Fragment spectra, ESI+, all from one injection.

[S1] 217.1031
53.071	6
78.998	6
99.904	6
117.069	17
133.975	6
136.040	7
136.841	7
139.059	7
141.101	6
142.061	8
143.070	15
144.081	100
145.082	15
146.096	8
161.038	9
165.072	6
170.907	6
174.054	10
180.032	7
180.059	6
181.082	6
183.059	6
No confident formula. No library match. Observed at 1.7 min.

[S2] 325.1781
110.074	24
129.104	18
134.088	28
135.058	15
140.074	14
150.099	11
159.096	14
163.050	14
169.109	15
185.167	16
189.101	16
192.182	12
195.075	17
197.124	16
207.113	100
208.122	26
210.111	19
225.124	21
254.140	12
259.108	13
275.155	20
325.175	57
Tentative composition C16H25N2O5+. A better scan would help confirm this. Observed at 2.1 min.

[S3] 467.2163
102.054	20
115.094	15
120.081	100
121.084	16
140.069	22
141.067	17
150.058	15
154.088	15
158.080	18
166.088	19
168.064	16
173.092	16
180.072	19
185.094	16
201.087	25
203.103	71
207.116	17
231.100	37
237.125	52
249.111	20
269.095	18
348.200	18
By mass alone: 120.081 C8H10N+, 102.054 C4H8NO2+. Often a marker: 120.081 (phenylalanine immonium); isomers are possible. No confident formula. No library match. Observed at 2.2 min.

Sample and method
Organisms in the study include: Homo sapiens, Rattus norvegicus
Instrument: maXis
Preparation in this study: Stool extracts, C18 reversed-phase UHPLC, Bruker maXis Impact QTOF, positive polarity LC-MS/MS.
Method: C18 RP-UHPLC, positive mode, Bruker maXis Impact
Material: stool
Title: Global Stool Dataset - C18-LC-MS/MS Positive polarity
Tags: Stool
